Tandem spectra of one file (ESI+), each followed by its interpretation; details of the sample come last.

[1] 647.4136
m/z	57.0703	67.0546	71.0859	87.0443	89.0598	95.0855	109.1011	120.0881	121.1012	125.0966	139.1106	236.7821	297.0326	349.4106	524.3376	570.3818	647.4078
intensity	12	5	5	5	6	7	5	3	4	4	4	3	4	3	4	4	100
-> Low-mass fragments fit 125.0966 C8H13O+, 109.1011 C8H13+, 95.0855 C7H11+, 89.0598 C4H9O2+, 87.0443 C4H7O2+, 71.0859 C5H11+, 67.0546 C5H7+, 57.0703 C4H9+. Possible markers: 89.0598 (polyethylene glycol unit). Eluted at 456 s.

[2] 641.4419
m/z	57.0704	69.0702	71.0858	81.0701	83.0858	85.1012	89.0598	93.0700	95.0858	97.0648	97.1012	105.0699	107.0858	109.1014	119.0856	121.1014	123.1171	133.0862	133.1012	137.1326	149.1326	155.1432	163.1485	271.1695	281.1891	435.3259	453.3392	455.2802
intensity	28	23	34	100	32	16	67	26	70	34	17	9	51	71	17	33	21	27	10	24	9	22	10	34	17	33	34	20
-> Best ion formula, uncertain: C39H61O7+. Eluted at 458 s.
Peaks:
- 455.2802 C28H39O5+
- 435.3259 C30H43O2+
- 281.1891 C20H25O+
- 271.1695 C18H23O2+
- 163.1485 C12H19+
- 155.1432 C10H19O+
- 149.1326 C11H17+
- 137.1326 C10H17+
- 133.1012 C10H13+
- 123.1171 C9H15+
- 119.0856 C9H11+
- 109.1014 C8H13+
- 107.0858 C8H11+
- 105.0699 C8H9+
- 97.1012 C7H13+
- 97.0648 C6H9O+
- 95.0858 C7H11+
- 93.0700 C7H9+
- 85.1012 C6H13+
- 83.0858 C6H11+
- 81.0701 C6H9+
- 71.0858 C5H11+
- 69.0702 C5H9+
- 57.0704 C4H9+

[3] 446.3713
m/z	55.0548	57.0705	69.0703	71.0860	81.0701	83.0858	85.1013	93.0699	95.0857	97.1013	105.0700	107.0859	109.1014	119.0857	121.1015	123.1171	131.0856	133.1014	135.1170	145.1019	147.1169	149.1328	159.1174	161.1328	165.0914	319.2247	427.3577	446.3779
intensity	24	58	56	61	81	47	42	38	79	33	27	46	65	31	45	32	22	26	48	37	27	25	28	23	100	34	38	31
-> Composition C29H49O3+; not identified further. The selected precursor is its M+1 isotope peak. Eluted at 457 s.

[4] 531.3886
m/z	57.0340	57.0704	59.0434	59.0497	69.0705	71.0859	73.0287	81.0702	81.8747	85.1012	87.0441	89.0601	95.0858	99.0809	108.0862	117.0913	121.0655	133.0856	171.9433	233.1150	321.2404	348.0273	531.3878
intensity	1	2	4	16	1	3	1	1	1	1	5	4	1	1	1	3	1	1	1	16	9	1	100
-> Best ion formula, uncertain: C27H56NaO8+. Another ion of the same compound would help confirm this. Eluted at 454 s.
Peaks:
- 531.3878 precursor
- 121.0655 C8H9O+
- 117.0913 C6H13O2+
- 99.0809 C6H11O+
- 95.0858 C7H11+
- 87.0441 C4H7O2+
- 85.1012 C6H13+
- 81.0702 C6H9+
- 73.0287 C3H5O2+
- 71.0859 C5H11+
- 69.0705 C5H9+
- 59.0497 C3H7O+
- 57.0704 C4H9+
- 57.0340 C3H5O+

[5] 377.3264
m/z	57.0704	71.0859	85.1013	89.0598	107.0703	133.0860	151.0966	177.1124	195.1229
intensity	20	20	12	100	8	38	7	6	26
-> Tentatively 2-[2-[2-(2-tridecoxyethoxy)ethoxy]ethoxy]ethanol, CCCCCCCCCCCCCOCCOCCOCCOCCO or a related isomer (C21H44O5, [M+H]+). Eluted at 454 s.
Peaks:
- 195.1229 C8H19O5+
- 151.0966 C6H15O4+
- 107.0703 C4H11O3+
- 85.1013 C6H13+
- 71.0859 C5H11+
- 57.0704 C4H9+
Chance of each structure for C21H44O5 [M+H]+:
- 2-[2-[2-(2-tridecoxyethoxy)ethoxy]ethoxy]ethanol, CCCCCCCCCCCCCOCCOCCOCCOCCO, p=0.58
- other, p=0.42

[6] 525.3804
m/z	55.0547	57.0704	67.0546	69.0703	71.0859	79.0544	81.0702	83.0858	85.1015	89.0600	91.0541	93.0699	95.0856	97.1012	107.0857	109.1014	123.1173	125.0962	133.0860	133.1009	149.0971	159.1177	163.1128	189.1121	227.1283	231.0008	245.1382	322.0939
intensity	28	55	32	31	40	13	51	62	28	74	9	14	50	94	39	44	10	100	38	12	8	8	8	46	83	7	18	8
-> Best ion formula, uncertain: C30H53O7+. Eluted at 460 s.
Peaks:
- 245.1382 C12H21O5+
- 227.1283 C12H19O4+
- 189.1121 C9H17O4+
- 163.1128 C11H15O+
- 159.1177 C12H15+
- 149.0971 C10H13O+
- 133.1009 C10H13+
- 125.0962 C8H13O+
- 123.1173 C9H15+
- 109.1014 C8H13+
- 107.0857 C8H11+
- 97.1012 C7H13+
- 95.0856 C7H11+
- 93.0699 C7H9+
- 91.0541 C7H7+
- 85.1015 C6H13+
- 83.0858 C6H11+
- 81.0702 C6H9+
- 79.0544 C6H7+
- 71.0859 C5H11+
- 69.0703 C5H9+
- 67.0546 C5H7+
- 57.0704 C4H9+
- 55.0547 C4H7+

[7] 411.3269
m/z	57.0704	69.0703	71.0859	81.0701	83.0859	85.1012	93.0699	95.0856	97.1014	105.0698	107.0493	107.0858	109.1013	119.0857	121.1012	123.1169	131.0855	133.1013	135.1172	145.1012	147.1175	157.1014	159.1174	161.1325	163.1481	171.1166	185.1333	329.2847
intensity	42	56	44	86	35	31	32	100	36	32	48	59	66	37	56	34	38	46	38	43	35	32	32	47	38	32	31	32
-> Best ion formula, uncertain: C28H43O2+. This scan alone may not settle the call. Eluted at 462 s.
Peaks:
- 329.2847 C23H37O+ loss of C5H6O
- 185.1333 C14H17+
- 171.1166 C13H15+
- 163.1481 C12H19+
- 161.1325 C12H17+
- 159.1174 C12H15+
- 157.1014 C12H13+
- 147.1175 C11H15+
- 145.1012 C11H13+
- 135.1172 C10H15+
- 133.1013 C10H13+
- 131.0855 C10H11+
- 123.1169 C9H15+
- 119.0857 C9H11+
- 109.1013 C8H13+
- 107.0858 C8H11+
- 107.0493 C7H7O+
- 105.0698 C8H9+
- 97.1014 C7H13+
- 95.0856 C7H11+
- 93.0699 C7H9+
- 85.1012 C6H13+
- 83.0859 C6H11+
- 81.0701 C6H9+
- 71.0859 C5H11+
- 69.0703 C5H9+
- 57.0704 C4H9+

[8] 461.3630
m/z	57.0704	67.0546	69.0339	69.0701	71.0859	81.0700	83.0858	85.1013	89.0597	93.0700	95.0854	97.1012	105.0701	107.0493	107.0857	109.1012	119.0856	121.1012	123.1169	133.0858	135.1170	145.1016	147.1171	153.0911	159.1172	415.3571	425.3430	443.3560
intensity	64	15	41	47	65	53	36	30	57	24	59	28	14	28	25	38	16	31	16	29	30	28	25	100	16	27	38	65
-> Ion C29H49O4+, likely [M+H]+ of C29H48O4; structure open. Eluted at 457 s.
Peaks:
- 425.3430 C29H45O2+ loss of 2 H2O
- 415.3571 C28H47O2+ loss of CH2O2
- 159.1172 C12H15+
- 153.0911 C9H13O2+
- 147.1171 C11H15+
- 145.1016 C11H13+
- 135.1170 C10H15+
- 123.1169 C9H15+
- 119.0856 C9H11+
- 109.1012 C8H13+
- 107.0857 C8H11+
- 107.0493 C7H7O+
- 105.0701 C8H9+
- 97.1012 C7H13+
- 95.0854 C7H11+
- 93.0700 C7H9+
- 85.1013 C6H13+
- 83.0858 C6H11+
- 81.0700 C6H9+
- 71.0859 C5H11+
- 69.0701 C5H9+
- 69.0339 C4H5O+
- 67.0546 C5H7+
- 57.0704 C4H9+

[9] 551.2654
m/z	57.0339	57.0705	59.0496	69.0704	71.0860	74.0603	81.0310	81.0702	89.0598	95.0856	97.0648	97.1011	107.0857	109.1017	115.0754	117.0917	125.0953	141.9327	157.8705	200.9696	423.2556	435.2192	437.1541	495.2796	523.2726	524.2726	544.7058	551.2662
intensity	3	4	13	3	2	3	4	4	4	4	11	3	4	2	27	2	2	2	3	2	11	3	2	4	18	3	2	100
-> Precursor loses CO to 523.2726. Low-mass fragments fit 117.0917 C6H13O2+, 115.0754 C6H11O2+, 109.1017 C8H13+, 107.0857 C8H11+, 97.1011 C7H13+, 97.0648 C6H9O+, 95.0856 C7H11+, 89.0598 C4H9O2+, 81.0702 C6H9+, 74.0603 C3H8NO+, 71.0860 C5H11+, 69.0704 C5H9+, 59.0496 C3H7O+, 57.0705 C4H9+, 57.0339 C3H5O+. Eluted at 463 s.

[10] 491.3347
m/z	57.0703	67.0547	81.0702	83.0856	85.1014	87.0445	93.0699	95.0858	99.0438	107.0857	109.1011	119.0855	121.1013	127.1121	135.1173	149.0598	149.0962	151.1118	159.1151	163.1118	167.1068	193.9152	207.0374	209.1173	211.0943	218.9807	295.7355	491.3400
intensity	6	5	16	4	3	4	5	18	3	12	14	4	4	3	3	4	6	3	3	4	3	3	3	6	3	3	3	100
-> Best ion formula, uncertain: C29H47O6+. This scan alone may not settle the call. Eluted at 452 s.
Peaks:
- 491.3400 precursor
- 209.1173 C12H17O3+
- 167.1068 C10H15O2+
- 163.1118 C11H15O+
- 151.1118 C10H15O+
- 149.0962 C10H13O+
- 149.0598 C9H9O2+
- 135.1173 C10H15+
- 127.1121 C8H15O+
- 119.0855 C9H11+
- 109.1011 C8H13+
- 107.0857 C8H11+
- 99.0438 C5H7O2+
- 95.0858 C7H11+
- 93.0699 C7H9+
- 87.0445 C4H7O2+
- 85.1014 C6H13+
- 83.0856 C6H11+
- 81.0702 C6H9+
- 67.0547 C5H7+
- 57.0703 C4H9+

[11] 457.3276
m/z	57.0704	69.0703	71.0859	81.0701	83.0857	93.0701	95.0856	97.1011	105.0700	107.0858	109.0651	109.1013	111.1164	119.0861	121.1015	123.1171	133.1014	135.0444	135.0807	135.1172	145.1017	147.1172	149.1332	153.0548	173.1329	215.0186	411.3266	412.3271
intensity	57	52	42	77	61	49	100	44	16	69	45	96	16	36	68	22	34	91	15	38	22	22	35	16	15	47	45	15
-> Best ion formula, uncertain: C27H46NaO4+. Another ion of the same compound would help confirm this. Eluted at 456 s.
Peaks:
- 173.1329 C13H17+
- 153.0548 C8H9O3+
- 149.1332 C11H17+
- 147.1172 C11H15+
- 145.1017 C11H13+
- 135.1172 C10H15+
- 135.0807 C9H11O+
- 135.0444 C8H7O2+
- 133.1014 C10H13+
- 123.1171 C9H15+
- 119.0861 C9H11+
- 111.1164 C8H15+
- 109.1013 C8H13+
- 109.0651 C7H9O+
- 107.0858 C8H11+
- 105.0700 C8H9+
- 97.1011 C7H13+
- 95.0856 C7H11+
- 93.0701 C7H9+
- 83.0857 C6H11+
- 81.0701 C6H9+
- 71.0859 C5H11+
- 69.0703 C5H9+
- 57.0704 C4H9+

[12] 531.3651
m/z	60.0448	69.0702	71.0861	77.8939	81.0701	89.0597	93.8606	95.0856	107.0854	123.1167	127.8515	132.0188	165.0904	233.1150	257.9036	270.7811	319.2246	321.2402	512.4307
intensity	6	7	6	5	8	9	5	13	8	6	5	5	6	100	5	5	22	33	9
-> Ion C30H52NaO6+, likely [M+Na]+ of C30H52O6; structure open. Eluted at 460 s.
Peaks:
- 321.2402 C18H34NaO3+
- 319.2246 C18H32NaO3+
- 233.1150 C12H18NaO3+
- 165.0904 C10H13O2+
- 123.1167 C9H15+
- 107.0854 C8H11+
- 95.0856 C7H11+
- 81.0701 C6H9+
- 71.0861 C5H11+
- 69.0702 C5H9+

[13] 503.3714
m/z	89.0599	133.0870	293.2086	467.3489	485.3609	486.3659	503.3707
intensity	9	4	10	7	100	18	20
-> Ion C29H52NaO5+, likely [M+Na]+ of C29H52O5; structure open. Eluted at 454 s.
Peaks:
- 503.3707 precursor
- 485.3609 C29H50NaO4+ loss of H2O
- 293.2086 C16H30NaO3+

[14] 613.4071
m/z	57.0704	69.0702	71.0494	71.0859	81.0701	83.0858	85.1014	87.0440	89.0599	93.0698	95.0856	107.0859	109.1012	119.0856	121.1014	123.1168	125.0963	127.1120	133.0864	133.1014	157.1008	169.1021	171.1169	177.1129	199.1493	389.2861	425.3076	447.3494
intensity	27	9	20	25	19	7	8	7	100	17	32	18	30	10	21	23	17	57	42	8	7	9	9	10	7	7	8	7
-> Ion C35H58NaO7+, likely [M+Na]+ of C35H58O7; structure open. Another ion of the same compound would help confirm this. Eluted at 453 s.
Peaks:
- 447.3494 C28H47O4+
- 199.1493 C15H19+
- 171.1169 C13H15+
- 169.1021 C13H13+
- 157.1008 C12H13+
- 133.1014 C10H13+
- 127.1120 C8H15O+
- 125.0963 C8H13O+
- 123.1168 C9H15+
- 119.0856 C9H11+
- 109.1012 C8H13+
- 107.0859 C8H11+
- 95.0856 C7H11+
- 93.0698 C7H9+
- 87.0440 C4H7O2+
- 85.1014 C6H13+
- 83.0858 C6H11+
- 81.0701 C6H9+
- 71.0859 C5H11+
- 71.0494 C4H7O+
- 69.0702 C5H9+
- 57.0704 C4H9+

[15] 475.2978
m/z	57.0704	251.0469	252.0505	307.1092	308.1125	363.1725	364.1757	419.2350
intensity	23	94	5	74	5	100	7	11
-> Tentatively bis(2,4-ditert-butylphenyl) hydrogen phosphate, CC(C)(C)c1ccc(OP(=O)(O)Oc2ccc(C(C)(C)C)cc2C(C)(C)C)c(C(C)(C)C)c1 (C28H43O4P, [M+H]+). Eluted at 462 s.
Peaks:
- 419.2350 C24H36O4P+ loss of C4H8
- 363.1725 C20H28O4P+
- 307.1092 C16H20O4P+
- 251.0469 C12H12O4P+
- 57.0704 C4H9+
Chance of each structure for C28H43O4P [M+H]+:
- bis(2,4-ditert-butylphenyl) hydrogen phosphate, CC(C)(C)c1ccc(OP(=O)(O)Oc2ccc(C(C)(C)C)cc2C(C)(C)C)c(C(C)(C)C)c1, p=0.58
- other, p=0.42

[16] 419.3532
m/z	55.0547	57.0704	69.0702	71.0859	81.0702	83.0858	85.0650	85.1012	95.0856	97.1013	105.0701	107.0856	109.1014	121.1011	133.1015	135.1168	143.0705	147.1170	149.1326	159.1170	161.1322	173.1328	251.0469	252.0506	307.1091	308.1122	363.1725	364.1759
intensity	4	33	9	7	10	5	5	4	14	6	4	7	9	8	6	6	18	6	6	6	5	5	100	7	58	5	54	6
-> Best ion formula, uncertain: C27H47O3+. This scan alone may not settle the call. Some main peaks are unassigned, so the spectrum may be mixed. Eluted at 462 s.

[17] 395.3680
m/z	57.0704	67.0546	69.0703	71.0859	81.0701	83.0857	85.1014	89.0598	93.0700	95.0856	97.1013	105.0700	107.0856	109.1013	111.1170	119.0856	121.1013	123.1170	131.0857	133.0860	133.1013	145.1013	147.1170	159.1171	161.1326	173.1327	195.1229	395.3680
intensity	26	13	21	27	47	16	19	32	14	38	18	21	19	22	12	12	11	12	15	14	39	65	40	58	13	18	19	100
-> Ion C29H47+, likely [M+H-2H2O]+ of C29H50O2; structure open. Eluted at 455 s.
Peaks:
- 395.3680 precursor
- 173.1327 C13H17+
- 161.1326 C12H17+
- 159.1171 C12H15+
- 147.1170 C11H15+
- 145.1013 C11H13+
- 133.1013 C10H13+
- 131.0857 C10H11+
- 123.1170 C9H15+
- 119.0856 C9H11+
- 111.1170 C8H15+
- 109.1013 C8H13+
- 107.0856 C8H11+
- 105.0700 C8H9+
- 97.1013 C7H13+
- 95.0856 C7H11+
- 93.0700 C7H9+
- 85.1014 C6H13+
- 83.0857 C6H11+
- 81.0701 C6H9+
- 71.0859 C5H11+
- 69.0703 C5H9+
- 67.0546 C5H7+
- 57.0704 C4H9+

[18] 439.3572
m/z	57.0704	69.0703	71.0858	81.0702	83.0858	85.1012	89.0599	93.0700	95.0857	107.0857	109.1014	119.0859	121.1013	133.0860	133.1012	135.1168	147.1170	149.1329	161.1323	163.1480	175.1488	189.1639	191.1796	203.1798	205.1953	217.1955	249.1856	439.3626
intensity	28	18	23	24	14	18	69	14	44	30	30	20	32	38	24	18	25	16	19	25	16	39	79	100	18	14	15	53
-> Low-mass fragments fit 163.1480 C12H19+, 161.1323 C12H17+, 149.1329 C11H17+, 147.1170 C11H15+, 135.1168 C10H15+, 133.1012 C10H13+, 133.0860 C6H13O3+, 119.0859 C9H11+, 109.1014 C8H13+, 107.0857 C8H11+, 95.0857 C7H11+, 93.0700 C7H9+, 89.0599 C4H9O2+, 85.1012 C6H13+, 83.0858 C6H11+, 81.0702 C6H9+, 71.0858 C5H11+, 69.0703 C5H9+, 57.0704 C4H9+. Possible markers: 133.0860 (polyethylene glycol unit), 89.0599 (polyethylene glycol unit). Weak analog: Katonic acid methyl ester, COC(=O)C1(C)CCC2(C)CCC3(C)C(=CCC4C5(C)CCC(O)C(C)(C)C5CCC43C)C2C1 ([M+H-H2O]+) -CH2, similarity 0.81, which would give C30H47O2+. Eluted at 459 s.

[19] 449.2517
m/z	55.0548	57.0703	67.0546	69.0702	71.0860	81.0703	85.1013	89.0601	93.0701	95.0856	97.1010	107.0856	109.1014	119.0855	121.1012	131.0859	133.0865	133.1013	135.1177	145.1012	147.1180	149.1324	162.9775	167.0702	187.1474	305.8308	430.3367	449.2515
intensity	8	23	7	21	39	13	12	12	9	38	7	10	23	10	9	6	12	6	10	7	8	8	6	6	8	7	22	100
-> Low-mass fragments fit 149.1324 C11H17+, 145.1012 C11H13+, 135.1177 C10H15+, 133.1013 C10H13+, 133.0865 C6H13O3+, 131.0859 C10H11+, 119.0855 C9H11+, 109.1014 C8H13+, 107.0856 C8H11+, 97.1010 C7H13+, 95.0856 C7H11+, 93.0701 C7H9+, 89.0601 C4H9O2+, 85.1013 C6H13+, 81.0703 C6H9+, 71.0860 C5H11+, 69.0702 C5H9+, 67.0546 C5H7+, 57.0703 C4H9+, 55.0548 C4H7+. Possible markers: 133.0865 (polyethylene glycol unit), 89.0601 (polyethylene glycol unit). Candidate ion formulas, none certain: C25H37O7+, score 0.24. Eluted at 457 s.

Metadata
Source: Homo sapiens
Mass spectrometer: Q Exactive
Sample: extract: 90% ethanol; material: feces; method: C18 RP-UHPLC Q Exactive positive; swab type: S3
Dataset: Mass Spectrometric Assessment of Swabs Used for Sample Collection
